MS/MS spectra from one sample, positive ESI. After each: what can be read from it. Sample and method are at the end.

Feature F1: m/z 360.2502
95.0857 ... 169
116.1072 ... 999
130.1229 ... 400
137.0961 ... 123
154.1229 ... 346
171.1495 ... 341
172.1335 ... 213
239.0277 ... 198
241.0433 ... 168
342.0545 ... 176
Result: Ion C17H34N3O5+, likely [M+H]+ of C17H33N3O5; structure open. Estimated probability 0.85. RT 2.9 min.

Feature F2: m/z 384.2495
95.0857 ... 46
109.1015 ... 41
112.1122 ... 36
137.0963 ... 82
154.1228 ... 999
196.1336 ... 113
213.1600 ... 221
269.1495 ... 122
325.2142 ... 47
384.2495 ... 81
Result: Ion C19H34N3O5+, likely [M+H]+ of C19H33N3O5; structure open. Estimated probability 0.78. RT 3.3 min.

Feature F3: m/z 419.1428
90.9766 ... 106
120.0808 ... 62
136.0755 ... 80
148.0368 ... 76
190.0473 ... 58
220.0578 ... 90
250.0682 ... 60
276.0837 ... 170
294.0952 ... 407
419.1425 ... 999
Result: [M+Na]+ of C18H24N2O8; best candidate, uncertain: [C-]#[N+]C(C(=O)OCC(O)C(O)C(O)C(O)COC(=O)C([N+]#[C-])=C(C)C)=C(C)C. Estimated probability 0.56. RT 3.2 min.
Chance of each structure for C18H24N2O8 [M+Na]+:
- [C-]#[N+]C(C(=O)OCC(O)C(O)C(O)C(O)COC(=O)C([N+]#[C-])=C(C)C)=C(C)C: 0.56
- CC(C)=C(C#N)C(=O)OCC(O)C(O)C(O)C(O)COC(=O)C(C#N)=C(C)C: 0.08
- other: 0.36

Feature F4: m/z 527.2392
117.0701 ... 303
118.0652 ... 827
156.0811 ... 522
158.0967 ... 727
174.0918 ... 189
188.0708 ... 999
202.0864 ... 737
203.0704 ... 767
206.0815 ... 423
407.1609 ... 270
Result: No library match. Tentative formulas, best first: C28H35N2O8+, score 0.44. By mass alone: 158.0967 C11H12N+, 156.0811 C11H10N+, 118.0652 C8H8N+. RT 3.4 min.

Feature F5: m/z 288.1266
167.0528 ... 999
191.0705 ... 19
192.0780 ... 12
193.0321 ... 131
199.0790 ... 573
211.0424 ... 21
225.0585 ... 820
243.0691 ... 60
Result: Ion C13H22NO4S+, likely [M+NH4]+ of C13H18O4S; structure open. Likely class: Thiophenes. Estimated probability 0.76. RT 2.9 min.

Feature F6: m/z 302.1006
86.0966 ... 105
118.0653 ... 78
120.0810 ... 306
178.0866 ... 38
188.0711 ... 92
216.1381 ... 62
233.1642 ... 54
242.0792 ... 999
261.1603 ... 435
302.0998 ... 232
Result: Ion C14H17NNaO5+, likely [M+Na]+ of C14H17NO5; structure open. Estimated probability 0.90. RT 3.0 min.
Chance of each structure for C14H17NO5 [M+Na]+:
- methyl (2R,3S)-2-acetamido-3-acetyloxy-3-phenylpropanoate, COC(=O)C(NC(C)=O)C(OC(C)=O)c1ccccc1: 0.41
- methyl (2R,3S)-3-acetamido-2-acetyloxy-3-phenylpropanoate, COC(=O)C(OC(C)=O)C(NC(C)=O)c1ccccc1: 0.06
- dimethyl (2R,3S)-2-acetamido-3-phenylbutanedioate, COC(=O)C(NC(C)=O)C(C(=O)OC)c1ccccc1: 0.03
- methyl 3-(2-acetamidophenyl)-3-acetyloxypropanoate, COC(=O)CC(OC(C)=O)c1ccccc1NC(C)=O: 0.03
- other: 0.47

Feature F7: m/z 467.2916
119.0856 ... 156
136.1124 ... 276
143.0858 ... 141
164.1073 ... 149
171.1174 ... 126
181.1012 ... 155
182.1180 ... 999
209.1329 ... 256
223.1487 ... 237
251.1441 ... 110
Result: Best ion formula, uncertain: C28H39N2O4+. Estimated probability 0.63. RT 3.5 min.

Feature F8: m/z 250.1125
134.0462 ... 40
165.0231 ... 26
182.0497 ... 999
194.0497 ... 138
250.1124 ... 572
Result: [M+H]+ of C11H15N5S; best candidate, uncertain: N-(3-methylbut-2-enyl)-2-methylsulfanyl-7H-purin-6-amine, CSc1nc(NCC=C(C)C)c2[nH]cnc2n1. Estimated probability 0.61. RT 3.6 min.
Chance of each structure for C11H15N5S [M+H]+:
- N-(3-methylbut-2-enyl)-2-methylsulfanyl-7H-purin-6-amine, CSc1nc(NCC=C(C)C)c2[nH]cnc2n1: 0.61
- other: 0.39

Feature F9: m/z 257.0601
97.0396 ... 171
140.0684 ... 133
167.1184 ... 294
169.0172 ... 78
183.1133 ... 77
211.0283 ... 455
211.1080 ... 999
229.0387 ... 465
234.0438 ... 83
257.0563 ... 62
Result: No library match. Formula: undetermined. By mass alone: 97.0396 C4H5N2O+. RT 2.6 min.

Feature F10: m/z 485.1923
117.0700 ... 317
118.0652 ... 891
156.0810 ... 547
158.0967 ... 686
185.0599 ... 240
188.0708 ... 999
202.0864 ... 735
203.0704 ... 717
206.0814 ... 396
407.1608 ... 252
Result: [M+H]+ of C25H28N2O8; a weak lead is CC(=O)OC(c1ccccc1)C(NC(=O)C1(N)CCC(O)(c2ccccc2)C1OC(C)=O)C(=O)O or something close to it. Estimated probability 0.52. RT 2.7 min.
Chance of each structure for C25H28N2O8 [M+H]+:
- CC(=O)OC(c1ccccc1)C(NC(=O)C1(N)CCC(O)(c2ccccc2)C1OC(C)=O)C(=O)O: 0.38
- other: 0.62

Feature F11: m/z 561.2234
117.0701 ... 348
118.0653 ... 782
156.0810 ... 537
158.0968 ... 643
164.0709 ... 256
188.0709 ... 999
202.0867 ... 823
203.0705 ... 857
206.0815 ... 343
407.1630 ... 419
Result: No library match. Tentative formulas, best first: C31H33N2O8+, score 0.26. By mass alone: 158.0968 C11H12N+, 156.0810 C11H10N+, 118.0653 C8H8N+. RT 3.5 min.

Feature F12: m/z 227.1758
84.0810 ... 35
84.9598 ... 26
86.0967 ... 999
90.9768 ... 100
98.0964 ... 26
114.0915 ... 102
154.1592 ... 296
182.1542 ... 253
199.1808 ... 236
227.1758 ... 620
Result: [M+H]+ of C12H22N2O2; a weak lead is Cyclo(L-leucyl-leucyl), CC(C)CC1NC(=O)C(CC(C)C)NC1=O or something close to it. Estimated probability 0.50. RT 2.9 min.
Chance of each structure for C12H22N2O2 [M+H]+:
- Cyclo(L-leucyl-leucyl), CC(C)CC1NC(=O)C(CC(C)C)NC1=O: 0.50
- Cyclo-(Leu-Ile), CCC(C)C1N=C(O)C(CC(C)C)N=C1O: 0.04
- other: 0.46

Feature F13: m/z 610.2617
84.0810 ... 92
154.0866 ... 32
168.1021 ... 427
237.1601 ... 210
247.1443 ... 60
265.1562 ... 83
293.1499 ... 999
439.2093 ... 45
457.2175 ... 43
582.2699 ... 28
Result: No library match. Tentative formulas, best first: C28H40N3O12+, score 0.16. By mass alone: 84.0810 C5H10N+. RT 3.5 min.

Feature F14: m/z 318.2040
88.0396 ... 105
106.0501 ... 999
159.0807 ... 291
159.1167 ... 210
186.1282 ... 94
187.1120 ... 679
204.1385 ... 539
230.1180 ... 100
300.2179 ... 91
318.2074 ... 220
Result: Best ion formula, uncertain: C19H28NO3+. Estimated probability 0.72. RT 3.4 min.

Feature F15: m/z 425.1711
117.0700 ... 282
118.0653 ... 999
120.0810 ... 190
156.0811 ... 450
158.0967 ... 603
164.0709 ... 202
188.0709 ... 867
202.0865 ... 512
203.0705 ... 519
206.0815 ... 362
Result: Ion C23H25N2O6+, likely [M+H]+ of C23H24N2O6; structure open. Estimated probability 0.75. RT 2.7 min.

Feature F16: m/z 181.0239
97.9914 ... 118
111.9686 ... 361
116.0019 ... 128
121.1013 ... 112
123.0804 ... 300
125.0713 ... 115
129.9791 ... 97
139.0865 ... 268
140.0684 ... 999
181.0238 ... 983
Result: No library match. Formula: undetermined. RT 2.6 min.

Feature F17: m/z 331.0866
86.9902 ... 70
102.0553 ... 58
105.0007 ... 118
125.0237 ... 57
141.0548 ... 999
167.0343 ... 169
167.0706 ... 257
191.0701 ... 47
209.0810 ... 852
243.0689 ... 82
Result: [M+H]+ of C14H18O7S; best candidate, uncertain: 2-hydroxyl-3-pyrenocine-thiopropanoic acid, COc1cc(=O)oc(C)c1C(=O)CC(C)SCC(O)C(=O)O. Estimated probability 0.64. RT 2.7 min.
Chance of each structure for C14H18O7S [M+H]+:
- 2-hydroxyl-3-pyrenocine-thiopropanoic acid, COc1cc(=O)oc(C)c1C(=O)CC(C)SCC(O)C(=O)O: 0.64
- other: 0.36

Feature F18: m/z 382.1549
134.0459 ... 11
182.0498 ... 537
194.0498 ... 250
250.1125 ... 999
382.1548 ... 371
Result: Likely CSc1nc(NCC=C(C)C)c2ncn(C3OC(CO)C(O)C3O)c2n1 (C16H23N5O4S, [M+H]+). Estimated probability 0.78. RT 3.7 min.
Chance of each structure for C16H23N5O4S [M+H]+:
- CSc1nc(NCC=C(C)C)c2ncn(C3OC(CO)C(O)C3O)c2n1: 0.78
- other: 0.22

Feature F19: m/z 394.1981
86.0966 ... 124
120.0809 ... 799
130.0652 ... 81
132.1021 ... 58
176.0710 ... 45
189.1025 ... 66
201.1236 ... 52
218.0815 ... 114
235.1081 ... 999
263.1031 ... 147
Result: Ion C19H28N3O6+, likely [M+H]+ of C19H27N3O6; structure open. Estimated probability 0.98. RT 2.6 min.
Chance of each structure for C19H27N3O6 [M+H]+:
- Asp-Phe-Leu, CC(C)CC(NC(=O)C(Cc1ccccc1)NC(=O)C(N)CC(=O)O)C(=O)O: 0.30
- Asp-Phe-Ile, CCC(C)C(NC(=O)C(Cc1ccccc1)NC(=O)C(N)CC(=O)O)C(=O)O: 0.18
- other: 0.52

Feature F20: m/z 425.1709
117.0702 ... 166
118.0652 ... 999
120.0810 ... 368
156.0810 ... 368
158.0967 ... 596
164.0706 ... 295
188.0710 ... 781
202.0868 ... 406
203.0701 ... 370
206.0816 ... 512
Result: Ion C23H25N2O6+, likely [M+H]+ of C23H24N2O6; structure open. Estimated probability 0.75. RT 3.2 min.

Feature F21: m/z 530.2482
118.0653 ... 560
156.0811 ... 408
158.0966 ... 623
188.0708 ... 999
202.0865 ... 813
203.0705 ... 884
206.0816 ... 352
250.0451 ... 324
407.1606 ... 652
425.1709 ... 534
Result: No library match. Formula: undetermined. By mass alone: 158.0966 C11H12N+, 156.0811 C11H10N+, 118.0653 C8H8N+. RT 2.7 min.

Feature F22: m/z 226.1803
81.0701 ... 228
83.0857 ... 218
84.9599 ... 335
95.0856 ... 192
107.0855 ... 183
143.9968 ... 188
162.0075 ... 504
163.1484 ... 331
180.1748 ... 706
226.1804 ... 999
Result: Best ion formula, uncertain: C13H24NO2+. Estimated probability 0.80. RT 3.7 min.

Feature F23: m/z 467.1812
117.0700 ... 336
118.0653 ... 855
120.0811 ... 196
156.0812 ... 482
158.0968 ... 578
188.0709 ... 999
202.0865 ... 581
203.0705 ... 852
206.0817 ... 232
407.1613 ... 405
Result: Ion C25H27N2O7+, likely [M+H]+ of C25H26N2O7; structure open. Estimated probability 0.78. RT 2.7 min.

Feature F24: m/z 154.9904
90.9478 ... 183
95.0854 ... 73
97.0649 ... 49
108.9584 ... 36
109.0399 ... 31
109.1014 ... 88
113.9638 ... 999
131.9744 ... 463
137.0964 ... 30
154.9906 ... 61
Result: Probably not a sample metabolite as such: iron adduct ion, FeC4H7N2O+. Estimated probability 0.92. RT 3.3 min.

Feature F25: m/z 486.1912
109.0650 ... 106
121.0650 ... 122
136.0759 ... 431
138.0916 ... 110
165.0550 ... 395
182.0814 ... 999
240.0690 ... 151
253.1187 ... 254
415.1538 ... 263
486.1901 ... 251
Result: Best ion formula, uncertain: C21H32N3O8S+. Estimated probability 0.63. RT 2.6 min.

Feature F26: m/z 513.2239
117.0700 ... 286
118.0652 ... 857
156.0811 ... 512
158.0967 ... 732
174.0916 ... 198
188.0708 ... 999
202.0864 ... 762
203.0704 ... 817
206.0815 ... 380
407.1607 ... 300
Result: Best ion formula, uncertain: C27H33N2O8+. Estimated probability 0.59. RT 3.2 min.

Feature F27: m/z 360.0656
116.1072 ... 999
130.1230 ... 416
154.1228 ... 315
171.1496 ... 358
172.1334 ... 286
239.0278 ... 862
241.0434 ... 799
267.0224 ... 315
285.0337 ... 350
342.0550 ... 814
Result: The ion is C16H14N3O5S+. Likely class: Carboxylic acids and derivatives. Estimated probability 0.98. RT 2.9 min.

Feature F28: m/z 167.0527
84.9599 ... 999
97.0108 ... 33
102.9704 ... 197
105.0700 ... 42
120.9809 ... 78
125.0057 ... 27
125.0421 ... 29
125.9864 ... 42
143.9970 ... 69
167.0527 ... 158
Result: Best ion formula, uncertain: C9H11OS+. A better scan would help confirm this. Some main peaks are unassigned, so the spectrum may be mixed. RT 2.9 min.

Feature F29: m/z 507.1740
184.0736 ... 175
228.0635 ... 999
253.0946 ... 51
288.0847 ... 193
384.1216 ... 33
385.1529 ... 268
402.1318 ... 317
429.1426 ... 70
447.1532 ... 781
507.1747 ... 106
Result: Ion C25H28N2NaO8+, likely [M+Na]+ of C25H28N2O8; structure open. Estimated probability 0.83. RT 2.7 min.

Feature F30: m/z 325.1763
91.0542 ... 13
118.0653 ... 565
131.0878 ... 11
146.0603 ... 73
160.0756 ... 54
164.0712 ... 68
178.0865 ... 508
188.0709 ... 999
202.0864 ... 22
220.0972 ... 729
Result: Best ion formula, uncertain: C16H25N2O5+. Estimated probability 0.62. RT 3.0 min.
Chance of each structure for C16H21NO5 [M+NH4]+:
- CCCC(=O)OC(c1ccccc1)C(NC(C)=O)C(=O)OC (in silico): 0.10
- other: 0.90

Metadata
Species: Bacillus subtilis
Acquired on: Q Exactive
Project: Bacillus-Fungus interaction IV
